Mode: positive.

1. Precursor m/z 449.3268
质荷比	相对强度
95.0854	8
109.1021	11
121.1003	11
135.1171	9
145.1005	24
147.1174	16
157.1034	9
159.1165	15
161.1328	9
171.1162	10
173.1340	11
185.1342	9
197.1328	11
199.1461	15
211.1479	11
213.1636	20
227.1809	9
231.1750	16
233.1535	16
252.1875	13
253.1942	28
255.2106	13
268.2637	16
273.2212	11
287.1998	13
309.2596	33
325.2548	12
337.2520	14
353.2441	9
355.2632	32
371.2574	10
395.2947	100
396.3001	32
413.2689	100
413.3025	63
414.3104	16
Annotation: Ion formula C27H45O5+; adduct and structure open. It comes off at 4.9 min.

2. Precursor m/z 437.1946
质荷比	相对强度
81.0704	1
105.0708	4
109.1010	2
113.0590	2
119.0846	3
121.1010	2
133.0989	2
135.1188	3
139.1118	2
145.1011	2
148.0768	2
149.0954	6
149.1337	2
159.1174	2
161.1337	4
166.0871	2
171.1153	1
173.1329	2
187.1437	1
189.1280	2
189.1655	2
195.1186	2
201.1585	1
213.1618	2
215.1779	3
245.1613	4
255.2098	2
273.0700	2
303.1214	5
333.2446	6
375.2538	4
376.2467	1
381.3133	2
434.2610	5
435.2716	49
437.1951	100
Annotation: Ion formula probably C24H30NaO6+. It comes off at 5.0 min.

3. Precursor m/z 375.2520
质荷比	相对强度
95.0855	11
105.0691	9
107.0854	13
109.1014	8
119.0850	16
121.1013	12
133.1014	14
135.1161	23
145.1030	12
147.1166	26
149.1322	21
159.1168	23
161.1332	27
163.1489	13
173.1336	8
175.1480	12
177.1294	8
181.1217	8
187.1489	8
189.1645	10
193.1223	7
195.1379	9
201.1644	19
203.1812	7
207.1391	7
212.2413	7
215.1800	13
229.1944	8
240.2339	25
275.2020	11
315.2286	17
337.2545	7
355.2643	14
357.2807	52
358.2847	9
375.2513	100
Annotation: Precursor loses C6H10O4 to 229.1944. By mass alone: 163.1489 C12H19+, 161.1332 C12H17+, 159.1168 C12H15+, 149.1322 C11H17+, 147.1166 C11H15+, 133.1014 C10H13+, 121.1013 C9H13+, 119.0850 C9H11+, 109.1014 C8H13+, 107.0854 C8H11+, 95.0855 C7H11+. It comes off at 5.0 min.

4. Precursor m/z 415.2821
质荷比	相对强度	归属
93.0708	5	C7H9+
95.0857	8	C7H11+
107.0858	11	C8H11+
109.1020	9	C8H13+
119.0847	12
121.1003	9
123.1175	5	C9H15+
133.1011	6	C10H13+
135.1168	11	C10H15+
145.1008	6	C11H13+
147.1172	11	C11H15+
149.1329	9	C11H17+
157.1015	6	C12H13+
159.1181	9	C12H15+
161.1335	12	C12H17+
173.1327	5	C13H17+
175.1477	7	C13H19+
195.1374	6	C12H19O2+
201.1643	6	C15H21+
213.1639	6	C16H21+
215.1800	10	C16H23+
221.1545	9	C14H21O2+
227.1784	5
229.1957	7	C17H25+
247.1714	11
249.1854	5	C16H25O2+
261.1883	7
273.2206	6
339.2726	4
355.2630	13
357.2801	36	C24H37O2+ (H3NaO2 lost)
358.2840	11
397.3093	14
398.3151	5
413.2670	57
415.2830	100	precursor
Annotation: Ion formula C24H40NaO4+; adduct and structure open. It comes off at 5.2 min.

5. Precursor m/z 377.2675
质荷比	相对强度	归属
81.0707	17	C6H9+
93.0701	16	C7H9+
95.0860	29	C7H11+
105.0701	16	C8H9+
107.0858	34	C8H11+
109.1011	21	C8H13+
119.0854	21	C9H11+
121.1015	33	C9H13+
123.1173	9	C9H15+
133.1012	27	C10H13+
135.1172	46	C10H15+
145.1021	17	C11H13+
147.1171	41	C11H15+
149.1330	36	C11H17+
159.1172	18	C12H15+
161.1328	41	C12H17+
163.1490	16	C12H19+
167.1078	9	C10H15O2+
175.1485	26	C13H19+
177.1273	11	C12H17O+
187.1487	13	C14H19+
189.1635	15	C14H21+
195.1385	21	C12H19O2+
201.1645	19	C15H21+
215.1801	34	C16H23+
221.1544	11	C14H21O2+
229.1959	13	C17H25+
243.2121	11	C18H27+
247.1703	17	C16H23O2+
261.1865	16	C17H25O2+
275.2013	14	C18H27O2+
321.2588	13
339.2689	11
357.2802	90
358.2837	23
377.2672	100	precursor
Annotation: Ion formula probably C23H37O4+. It comes off at 5.2 min.

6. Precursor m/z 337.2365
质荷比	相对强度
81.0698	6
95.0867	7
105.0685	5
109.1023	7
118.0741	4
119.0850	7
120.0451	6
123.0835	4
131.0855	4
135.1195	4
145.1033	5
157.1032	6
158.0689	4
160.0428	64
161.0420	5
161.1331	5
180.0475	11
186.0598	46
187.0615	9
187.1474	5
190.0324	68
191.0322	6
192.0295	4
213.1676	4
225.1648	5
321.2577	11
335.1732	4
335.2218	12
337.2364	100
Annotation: Ion formula probably C20H33O4+. This scan alone may not settle the call. Some main peaks are unassigned, so the spectrum may be mixed. It comes off at 5.3 min.

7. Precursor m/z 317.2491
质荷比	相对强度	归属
67.0554	8
69.0707	6	C5H9+
79.0552	11	C6H7+
81.0343	25	C5H5O+
81.0709	28	C6H9+
83.0521	6
91.0552	18	C7H7+
93.0704	22	C7H9+
95.0861	40	C7H11+
97.1021	10	C7H13+
105.0695	12	C8H9+
107.0857	20	C8H11+
109.1008	16	C8H13+
112.0749	7
117.0699	6	C9H9+
119.0866	14	C9H11+
121.1018	14	C9H13+
123.1162	10	C9H15+
131.0840	13
133.1008	14	C10H13+
135.0443	100	C8H7O2+
135.1177	7	C10H15+
136.0486	12
137.1359	6
141.1281	6	C9H17O+
145.1007	10	C11H13+
147.1165	11	C11H15+
149.0598	6	C9H9O2+
149.1317	7
151.1136	7
153.1275	11	C10H17O+
159.1175	7	C12H15+
168.1388	8
175.1475	9	C13H19+
194.1539	6
225.0454	5
Annotation: Ion formula C21H33O2+; adduct and structure open. This scan alone may not settle the call. It comes off at 5.3 min.
Structure candidates for C21H32O2 [M+H]+, most likely first: CCCCCC(=O)C=CC=CCCCCCCCc1ccco1 (in silico) (10%); not listed (90%)

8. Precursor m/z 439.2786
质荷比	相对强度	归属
95.0859	3	C7H11+
98.9845	8
107.0843	3
109.1022	4	C8H13+
110.0223	2	C3H5NNaO2+
128.0324	8	C3H7NNaO3+
133.1022	3	C10H13+
147.1177	4	C11H15+
149.1327	2	C11H17+
155.0110	22
161.1326	2	C12H17+
165.0901	2
173.0211	3
175.1484	2	C13H19+
177.1653	2
187.1511	2
199.1494	2	C15H19+
201.1636	2	C15H21+
203.1793	2	C15H23+
213.1616	3
215.1780	2
227.0632	2
227.1826	2
299.2600	10
309.2589	5
327.2688	6
352.2478	34
353.2526	7
377.2748	2
383.3315	12
384.3309	4
421.2667	12	C21H38N2NaO5+ (H2O lost)
422.2725	4
436.2712	2
437.3443	2
439.2792	100	precursor
Annotation: Ion C21H40N2NaO6+, likely [M+Na]+ of C21H40N2O6; structure open. It comes off at 5.3 min.

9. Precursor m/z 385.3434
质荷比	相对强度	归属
71.0877	4
74.0618	5
81.0710	6	C6H9+
84.0811	100	C5H10N+
85.0816	11
105.0696	6	C8H9+
107.0837	10
109.1053	6
113.0594	16	C6H9O2+
119.0860	7	C9H11+
121.1019	9	C9H13+
123.1147	5
129.1011	8
130.0859	54	C6H12NO2+
131.0874	16
135.1146	6
145.1030	7
147.1148	27
159.1201	5
163.1543	10
199.1478	5	C15H19+
240.2705	14
317.2516	5
322.3100	4	C21H40NO+ (CH5NO2 lost)
366.3225	5
383.3283	5
Annotation: [M+H]+ of C22H44N2O3; probably Lys-C16:0, CCCCCCCCCCCCCCCC(=O)NC(CCCCN)C(=O)O or a near isomer. This scan alone may not settle the call. It comes off at 5.4 min.
Structure candidates for C22H44N2O3 [M+H]+, most likely first: Lys-C16:0, CCCCCCCCCCCCCCCC(=O)NC(CCCCN)C(=O)O (71%); 2-amino-6-(hexadecanoylamino)hexanoic acid, CCCCCCCCCCCCCCCC(=O)NCCCCC(N)C(=O)O (3%); not listed (26%)

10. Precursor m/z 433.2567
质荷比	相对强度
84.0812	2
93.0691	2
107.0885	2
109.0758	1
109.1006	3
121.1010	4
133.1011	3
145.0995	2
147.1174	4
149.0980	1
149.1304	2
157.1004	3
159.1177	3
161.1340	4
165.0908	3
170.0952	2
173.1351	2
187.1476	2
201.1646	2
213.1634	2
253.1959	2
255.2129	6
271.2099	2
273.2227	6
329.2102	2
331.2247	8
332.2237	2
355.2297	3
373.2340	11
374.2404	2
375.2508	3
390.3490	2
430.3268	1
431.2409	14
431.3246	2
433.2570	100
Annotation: Precursor loses C2H4O2 to 373.2340. By mass alone: 159.1177 C12H15+, 147.1174 C11H15+, 133.1011 C10H13+, 121.1010 C9H13+, 109.0758 C6H9N2+, 84.0812 C5H10N+. It comes off at 5.4 min.

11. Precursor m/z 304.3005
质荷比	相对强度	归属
91.0547	100	C7H7+
92.0555	5
95.0846	8
107.0857	10	C8H11+
119.0842	6
149.1319	5	C11H17+
180.1003	10
188.1501	4
189.1606	4
208.1006	4
212.2384	96	C14H30N+ (C7H8 lost)
213.2400	9
215.1060	7
216.1118	7
222.1160	6
228.0921	4
234.1137	5
245.1175	13
257.1642	7
284.2957	5
304.3008	74	precursor
Annotation: Benzododecinium, CCCCCCCCCCCC[N+](C)(C)Cc1ccccc1 or a close isomer (C21H38N, [M]+). Class: Benzene and substituted derivatives. This scan alone may not settle the call. It comes off at 5.4 min.
Structure candidates for C21H38N [M]+, most likely first: Benzododecinium, CCCCCCCCCCCC[N+](C)(C)Cc1ccccc1 (90%); not listed (10%)

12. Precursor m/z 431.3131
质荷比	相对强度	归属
69.0716	4
83.0854	4	C6H11+
95.0864	6	C7H11+
97.0656	4	C6H9O+
97.1009	6	C7H13+
106.0501	59	C3H8NO3+
107.0546	5
109.1017	7	C8H13+
116.0343	22	C4H6NO3+
121.1006	8	C9H13+
135.1173	10	C10H15+
145.0610	100	C5H9N2O3+
146.0633	7
147.1186	4
149.0963	8	C10H13O+
149.1327	9	C11H17+
159.1180	4
163.0727	21
163.1487	8	C12H19+
165.0909	4	C10H13O2+
189.1288	5
233.2289	17
251.2373	22	C17H31O+
252.2411	5
255.2138	9
273.2207	9	C19H29O+
280.2651	43	C18H34NO+
281.2673	9
295.1496	3
298.2741	9	C18H36NO2+
326.2695	10	C19H36NO3+
331.2254	17
355.2266	6
373.2351	11	C18H33N2O6+ (C4H10 lost)
395.2935	8
413.3033	5	C22H41N2O5+ (H2O lost)
Annotation: Tentatively N-3-hydroxy-13-methyl-hexadecanoyl glycyl-serine, CC(C)CCCCCCCCCCCC(O)CC(=O)NCC(=O)NC(CO)C(=O)O or a related isomer (C22H42N2O6, [M+H]+). Class: Carboxylic acids and derivatives. It comes off at 5.5 min.
Structure candidates for C22H42N2O6 [M+H]+, most likely first: N-3-hydroxy-13-methyl-hexadecanoyl glycyl-serine, CC(C)CCCCCCCCCCCC(O)CC(=O)NCC(=O)NC(CO)C(=O)O (63%); CCCCCCCCCCCCCCC(O)CC(=O)NCC(=O)NC(CO)C(=O)O (in silico) (4%); not listed (33%)

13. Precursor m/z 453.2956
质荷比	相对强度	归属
95.0857	3	C7H11+
98.9841	6
109.1015	3	C8H13+
119.0848	2	C9H11+
121.1011	2	C9H13+
128.0316	8	C3H7NNaO3+
133.1009	2	C10H13+
135.1181	2
145.1005	1	C11H13+
147.1167	2	C11H15+
149.1329	2	C11H17+
155.0106	17
159.1209	2
165.0908	2	C10H13O2+
175.1476	2	C13H19+
177.1660	2
185.1313	2
187.1461	2
189.1629	3
201.1648	3	C15H21+
203.1795	2	C15H23+
227.0654	2
229.0459	2
233.1526	2	C13H22NaO2+
313.2700	3
317.2082	3
348.2496	3
366.2620	35	C19H37NNaO4+ (C3H5NO2 lost)
367.2657	5
391.2951	3	C21H40N2NaO3+ (CH2O3 lost)
395.2544	2
411.3213	2
435.2828	9	C22H40N2NaO5+ (H2O lost)
436.2900	3
451.2358	2
453.2952	100	precursor
Annotation: Tentatively N-3-hydroxy-13-methyl-hexadecanoyl glycyl-serine, CC(C)CCCCCCCCCCCC(O)CC(=O)NCC(=O)NC(CO)C(=O)O or a related isomer (C22H42N2O6, [M+Na]+). Class: Carboxylic acids and derivatives. Another ion of the same compound would help confirm this. It comes off at 5.6 min.

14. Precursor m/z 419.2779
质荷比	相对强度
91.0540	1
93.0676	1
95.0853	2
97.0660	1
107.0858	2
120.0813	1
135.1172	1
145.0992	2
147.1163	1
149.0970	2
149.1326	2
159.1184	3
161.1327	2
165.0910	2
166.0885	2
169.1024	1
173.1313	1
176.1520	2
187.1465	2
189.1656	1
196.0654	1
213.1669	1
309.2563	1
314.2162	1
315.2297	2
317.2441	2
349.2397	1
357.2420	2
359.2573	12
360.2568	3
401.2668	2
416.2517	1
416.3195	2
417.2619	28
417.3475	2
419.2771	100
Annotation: Ion formula C23H40NaO5+; adduct and structure open. This scan alone may not settle the call. It comes off at 5.6 min.

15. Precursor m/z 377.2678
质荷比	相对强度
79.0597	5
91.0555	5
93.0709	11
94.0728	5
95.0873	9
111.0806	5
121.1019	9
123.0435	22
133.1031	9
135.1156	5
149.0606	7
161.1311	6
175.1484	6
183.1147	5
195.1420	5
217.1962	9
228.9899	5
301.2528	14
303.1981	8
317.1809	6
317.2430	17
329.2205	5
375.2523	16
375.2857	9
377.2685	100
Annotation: Ion formula probably C21H38NaO4+. This scan alone may not settle the call. It comes off at 5.6 min.

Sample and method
Organism or sample type: Homo sapiens
Mass spectrometer: maXis
Preparation in this study: Fecal reference materials analysed by LC-QTOF (maXis) in positive polarity; blanks and pooled QC mix injected between sample batches.
Material: homogenized human fecal material
Method: positive polarity, maXis Q-TOF
Project: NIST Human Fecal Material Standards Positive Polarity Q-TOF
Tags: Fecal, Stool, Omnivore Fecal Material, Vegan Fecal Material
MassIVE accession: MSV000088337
